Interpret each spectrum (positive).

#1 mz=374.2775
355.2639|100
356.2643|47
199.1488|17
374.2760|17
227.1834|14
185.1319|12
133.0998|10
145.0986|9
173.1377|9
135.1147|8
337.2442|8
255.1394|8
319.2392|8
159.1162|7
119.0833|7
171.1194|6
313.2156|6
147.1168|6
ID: Small ions: 159.1162 C12H15+, 147.1168 C11H15+. No formula scored well. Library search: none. Retention time: 253 s.

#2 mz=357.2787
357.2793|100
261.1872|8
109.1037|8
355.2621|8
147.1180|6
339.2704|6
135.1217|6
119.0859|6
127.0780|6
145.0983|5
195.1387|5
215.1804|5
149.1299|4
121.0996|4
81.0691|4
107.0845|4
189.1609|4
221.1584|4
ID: Ion formula C24H37O2+; adduct and structure open. Retention time: 253 s.

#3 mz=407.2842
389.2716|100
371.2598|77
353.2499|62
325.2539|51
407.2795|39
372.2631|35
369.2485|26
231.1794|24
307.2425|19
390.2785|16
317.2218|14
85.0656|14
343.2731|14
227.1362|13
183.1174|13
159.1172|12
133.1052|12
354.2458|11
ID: No formula scored well. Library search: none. Retention time: 254 s.

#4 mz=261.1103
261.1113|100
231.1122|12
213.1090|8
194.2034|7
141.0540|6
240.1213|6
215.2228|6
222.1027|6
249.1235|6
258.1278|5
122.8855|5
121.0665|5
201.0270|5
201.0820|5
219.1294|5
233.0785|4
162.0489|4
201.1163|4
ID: Precursor loses C2H4 to 233.0785. Small ions: 141.0540 C7H9O3+. No formula scored well. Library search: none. Retention time: 255 s.

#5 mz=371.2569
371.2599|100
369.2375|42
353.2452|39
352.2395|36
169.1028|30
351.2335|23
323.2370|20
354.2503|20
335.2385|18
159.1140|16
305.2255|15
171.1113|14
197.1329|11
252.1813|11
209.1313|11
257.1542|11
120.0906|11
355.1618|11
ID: Precursor loses H2O to 353.2452. No formula scored well. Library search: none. Retention time: 256 s.

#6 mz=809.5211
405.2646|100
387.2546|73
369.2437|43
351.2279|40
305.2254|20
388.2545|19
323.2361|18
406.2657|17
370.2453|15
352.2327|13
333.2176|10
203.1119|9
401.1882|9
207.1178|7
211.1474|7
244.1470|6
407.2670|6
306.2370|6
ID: Ion formula C48H73O10+; adduct and structure open. This scan alone may not settle the call. Retention time: 256 s.

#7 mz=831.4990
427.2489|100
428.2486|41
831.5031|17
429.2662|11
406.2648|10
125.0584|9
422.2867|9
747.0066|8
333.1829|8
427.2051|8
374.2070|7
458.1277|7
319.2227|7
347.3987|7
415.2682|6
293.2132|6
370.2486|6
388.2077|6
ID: Tentative composition C48H72NaO10+. This scan alone may not settle the call. Retention time: 257 s.

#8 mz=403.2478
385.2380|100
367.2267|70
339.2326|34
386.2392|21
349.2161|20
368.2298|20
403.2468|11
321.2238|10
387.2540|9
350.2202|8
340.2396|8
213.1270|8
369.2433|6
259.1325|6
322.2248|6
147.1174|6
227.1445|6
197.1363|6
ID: Ion formula C24H35O5+; adduct and structure open. Retention time: 260 s.

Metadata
Organism: Homo sapiens
MS platform: maXis impact HD
Preparation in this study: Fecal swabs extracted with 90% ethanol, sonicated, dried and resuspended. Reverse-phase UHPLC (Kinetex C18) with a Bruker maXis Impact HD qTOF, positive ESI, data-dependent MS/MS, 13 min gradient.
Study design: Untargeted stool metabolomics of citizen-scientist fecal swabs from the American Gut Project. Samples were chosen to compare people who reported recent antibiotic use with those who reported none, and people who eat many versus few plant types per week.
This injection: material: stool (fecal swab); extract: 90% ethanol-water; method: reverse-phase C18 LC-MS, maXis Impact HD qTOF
Project: American Gut Phase 1 - Metabolomics
